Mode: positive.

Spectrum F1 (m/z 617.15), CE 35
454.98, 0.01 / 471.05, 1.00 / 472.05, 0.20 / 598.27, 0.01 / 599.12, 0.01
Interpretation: The ion is C27H30NaO15+. Another ion of the same compound would help confirm this. RT = 2003 s

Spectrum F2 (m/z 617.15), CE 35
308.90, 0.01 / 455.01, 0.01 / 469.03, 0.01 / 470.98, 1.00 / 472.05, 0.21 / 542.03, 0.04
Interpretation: The ion is C27H30NaO15+. Another ion of the same compound would help confirm this. RT = 2036 s

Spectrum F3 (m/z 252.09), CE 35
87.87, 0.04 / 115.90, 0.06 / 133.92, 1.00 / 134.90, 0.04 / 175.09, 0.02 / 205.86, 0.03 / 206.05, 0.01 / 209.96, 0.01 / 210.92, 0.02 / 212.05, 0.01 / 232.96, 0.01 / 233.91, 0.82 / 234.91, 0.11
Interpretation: Ion formula probably C12H14NO5+. The call may need more than this one scan. RT = 2012 s

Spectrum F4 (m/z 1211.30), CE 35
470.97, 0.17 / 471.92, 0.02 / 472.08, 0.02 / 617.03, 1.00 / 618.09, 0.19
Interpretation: Ion formula probably C54H60NaO30+. The call may need more than this one scan. RT = 1998 s

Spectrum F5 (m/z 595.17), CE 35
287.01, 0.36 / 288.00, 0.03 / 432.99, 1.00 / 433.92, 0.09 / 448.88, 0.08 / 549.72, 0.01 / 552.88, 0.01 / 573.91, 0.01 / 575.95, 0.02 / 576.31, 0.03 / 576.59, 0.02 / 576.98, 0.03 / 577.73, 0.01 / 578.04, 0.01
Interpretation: Ion formula probably C27H31O15+. The call may need more than this one scan. RT = 2011 s

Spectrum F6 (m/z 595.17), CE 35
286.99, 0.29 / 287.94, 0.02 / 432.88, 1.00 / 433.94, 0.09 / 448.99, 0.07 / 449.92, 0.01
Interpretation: The ion is C27H31O15+. This scan alone may not settle the call. RT = 2005 s

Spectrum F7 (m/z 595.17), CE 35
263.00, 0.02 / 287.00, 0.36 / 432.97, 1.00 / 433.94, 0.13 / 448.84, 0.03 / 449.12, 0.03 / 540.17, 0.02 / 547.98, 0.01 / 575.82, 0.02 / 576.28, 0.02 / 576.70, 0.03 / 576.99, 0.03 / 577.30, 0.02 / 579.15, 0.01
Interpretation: The ion is C27H31O15+. This scan alone may not settle the call. RT = 2017 s

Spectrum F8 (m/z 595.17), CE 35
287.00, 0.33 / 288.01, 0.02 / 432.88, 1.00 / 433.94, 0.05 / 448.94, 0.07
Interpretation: The ion is C27H31O15+. This scan alone may not settle the call. RT = 2029 s

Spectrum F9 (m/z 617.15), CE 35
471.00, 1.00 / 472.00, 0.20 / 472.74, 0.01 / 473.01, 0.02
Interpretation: The ion is C27H30NaO15+. Another ion of the same compound would help confirm this. RT = 1997 s

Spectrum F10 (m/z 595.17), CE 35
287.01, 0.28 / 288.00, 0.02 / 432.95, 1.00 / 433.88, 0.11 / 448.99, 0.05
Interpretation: The ion is C27H31O15+. This scan alone may not settle the call. RT = 1999 s

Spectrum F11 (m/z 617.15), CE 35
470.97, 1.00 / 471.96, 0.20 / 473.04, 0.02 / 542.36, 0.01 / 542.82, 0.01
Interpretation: The ion is C27H30NaO15+. Another ion of the same compound would help confirm this. RT = 2030 s

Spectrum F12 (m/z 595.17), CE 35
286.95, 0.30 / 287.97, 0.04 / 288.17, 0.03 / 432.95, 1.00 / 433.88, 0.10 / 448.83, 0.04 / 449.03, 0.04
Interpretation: The ion is C27H31O15+. This scan alone may not settle the call. RT = 1993 s

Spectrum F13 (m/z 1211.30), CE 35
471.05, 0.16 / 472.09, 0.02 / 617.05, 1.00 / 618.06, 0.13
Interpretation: The ion is C54H60NaO30+. Another ion of the same compound would help confirm this. RT = 2043 s

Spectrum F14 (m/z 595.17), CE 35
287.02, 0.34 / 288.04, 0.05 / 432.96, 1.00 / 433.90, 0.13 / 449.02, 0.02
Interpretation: The ion is C27H31O15+. This scan alone may not settle the call. RT = 2035 s

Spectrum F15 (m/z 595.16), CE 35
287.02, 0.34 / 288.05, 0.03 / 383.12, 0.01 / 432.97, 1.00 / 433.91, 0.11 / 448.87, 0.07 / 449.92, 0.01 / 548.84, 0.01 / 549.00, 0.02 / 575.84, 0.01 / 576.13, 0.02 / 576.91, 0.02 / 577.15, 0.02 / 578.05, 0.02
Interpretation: The ion is C27H31O15+. This scan alone may not settle the call. RT = 2023 s

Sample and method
Study organism: Lotus japonicus
Acquired on: LTQ-FT (Thermo Fisher Scientific)
Sample metadata: tissue: stem; ecotype: MG-20; organism: Lotus japonicus
Data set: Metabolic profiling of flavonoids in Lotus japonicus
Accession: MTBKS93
